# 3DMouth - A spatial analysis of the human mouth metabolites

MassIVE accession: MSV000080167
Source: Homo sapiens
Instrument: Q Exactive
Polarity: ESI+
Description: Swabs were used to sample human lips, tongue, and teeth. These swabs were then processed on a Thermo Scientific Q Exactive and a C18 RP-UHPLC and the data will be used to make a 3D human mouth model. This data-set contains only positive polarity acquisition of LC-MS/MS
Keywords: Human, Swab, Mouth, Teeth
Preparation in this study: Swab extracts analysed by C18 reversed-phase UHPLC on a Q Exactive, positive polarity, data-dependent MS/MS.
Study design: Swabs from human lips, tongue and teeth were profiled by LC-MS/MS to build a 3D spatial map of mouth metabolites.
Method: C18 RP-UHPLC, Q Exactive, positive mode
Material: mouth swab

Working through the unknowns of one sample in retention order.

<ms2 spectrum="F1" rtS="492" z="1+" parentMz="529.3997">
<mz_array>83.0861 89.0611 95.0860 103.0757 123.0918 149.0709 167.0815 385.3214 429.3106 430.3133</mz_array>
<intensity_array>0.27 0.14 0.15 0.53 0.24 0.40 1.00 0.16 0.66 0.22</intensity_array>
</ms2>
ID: Tentative composition C32H53N2O4+.
Annotated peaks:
- 83.0861: C6H11+
- 95.0860: C7H11+
- 103.0757: C5H11O2+
- 123.0918: C7H11N2+
- 149.0709: C8H9N2O+
- 167.0815: C8H11N2O2+
- 385.3214: C25H41N2O+ (C7H12O3 lost)
- 429.3106: C26H41N2O3+ (C6H12O lost)

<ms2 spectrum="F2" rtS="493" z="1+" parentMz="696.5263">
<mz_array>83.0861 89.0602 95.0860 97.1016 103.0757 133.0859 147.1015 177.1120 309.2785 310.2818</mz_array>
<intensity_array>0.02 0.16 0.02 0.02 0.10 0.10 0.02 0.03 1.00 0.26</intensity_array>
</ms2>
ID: Tentatively CCCCCCCCC=CCCCCCCCC(=O)OCCOCCOCCOCCOCCOCCOCCOCCOCCO or a related isomer (C36H70O11, [M+NH4]+).
Possible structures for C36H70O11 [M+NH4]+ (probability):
- 0.65 CCCCCCCCC=CCCCCCCCC(=O)OCCOCCOCCOCCOCCOCCOCCOCCOCCO
- 0.35 something else
Annotated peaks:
- 89.0602: C4H9O2+
- 103.0757: C5H11O2+
- 133.0859: C6H13O3+
- 309.2785: C20H37O2+

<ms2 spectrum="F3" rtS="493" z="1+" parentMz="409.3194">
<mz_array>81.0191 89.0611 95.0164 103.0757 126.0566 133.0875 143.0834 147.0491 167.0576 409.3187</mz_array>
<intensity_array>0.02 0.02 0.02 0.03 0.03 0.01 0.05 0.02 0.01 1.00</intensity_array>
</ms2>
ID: Ion formula C25H42N2NaO+; adduct and structure open. Another ion of the same compound would help confirm this.

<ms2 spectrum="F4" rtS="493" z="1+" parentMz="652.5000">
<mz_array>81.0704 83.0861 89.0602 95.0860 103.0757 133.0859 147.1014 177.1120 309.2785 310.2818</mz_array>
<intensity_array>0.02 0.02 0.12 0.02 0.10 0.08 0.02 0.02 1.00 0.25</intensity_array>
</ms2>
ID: Tentatively CCCCCCCCC=CCCCCCCCC(=O)OCCOCCOCCOCCOCCOCCOCCOCCO or a related isomer (C34H66O10, [M+NH4]+).
Possible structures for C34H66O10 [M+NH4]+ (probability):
- 0.59 CCCCCCCCC=CCCCCCCCC(=O)OCCOCCOCCOCCOCCOCCOCCOCCO
- 0.41 something else
Annotated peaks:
- 103.0757: C5H11O2+
- 309.2785: C20H37O2+

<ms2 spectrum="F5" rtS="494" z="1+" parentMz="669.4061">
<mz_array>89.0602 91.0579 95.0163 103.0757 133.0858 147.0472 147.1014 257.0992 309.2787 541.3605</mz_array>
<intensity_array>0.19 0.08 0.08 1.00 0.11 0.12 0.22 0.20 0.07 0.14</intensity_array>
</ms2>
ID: Low-mass fragments fit 89.0602 C4H9O2+. Commonly read as 89.0602 (polyethylene glycol unit), though other structures fit.

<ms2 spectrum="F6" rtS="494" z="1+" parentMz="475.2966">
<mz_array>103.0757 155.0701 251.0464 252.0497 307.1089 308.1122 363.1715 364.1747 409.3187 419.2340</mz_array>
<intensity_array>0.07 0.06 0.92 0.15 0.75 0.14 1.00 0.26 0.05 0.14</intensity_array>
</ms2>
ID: Tentatively bis(2,4-ditert-butylphenyl) hydrogen phosphate, CC(C)(C)c1ccc(OP(=O)(O)Oc2ccc(C(C)(C)C)cc2C(C)(C)C)c(C(C)(C)C)c1 (C28H43O4P, [M+H]+). Class: Organic phosphoric acids and derivatives.
Possible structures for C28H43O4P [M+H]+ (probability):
- 0.56 bis(2,4-ditert-butylphenyl) hydrogen phosphate, CC(C)(C)c1ccc(OP(=O)(O)Oc2ccc(C(C)(C)C)cc2C(C)(C)C)c(C(C)(C)C)c1
- 0.44 something else
Annotated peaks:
- 251.0464: C12H12O4P+
- 307.1089: C16H20O4P+ (C12H24 lost)
- 363.1715: C20H28O4P+ (C8H16 lost)
- 419.2340: C24H36O4P+ (C4H8 lost)

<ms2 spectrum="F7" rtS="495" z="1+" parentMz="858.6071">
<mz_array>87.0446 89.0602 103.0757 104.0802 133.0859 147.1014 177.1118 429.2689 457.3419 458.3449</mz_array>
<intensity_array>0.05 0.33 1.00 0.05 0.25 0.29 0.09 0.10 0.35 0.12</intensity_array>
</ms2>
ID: Low-mass fragments fit 89.0602 C4H9O2+, 87.0446 C4H7O2+. Commonly read as 89.0602 (polyethylene glycol unit), though other structures fit.

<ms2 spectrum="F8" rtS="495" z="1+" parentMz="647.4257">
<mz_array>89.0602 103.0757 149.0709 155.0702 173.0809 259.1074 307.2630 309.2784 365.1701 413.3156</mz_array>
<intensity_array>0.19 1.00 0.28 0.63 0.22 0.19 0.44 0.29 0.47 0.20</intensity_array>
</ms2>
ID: Low-mass fragments fit 89.0602 C4H9O2+. Commonly read as 89.0602 (polyethylene glycol unit), though other structures fit.
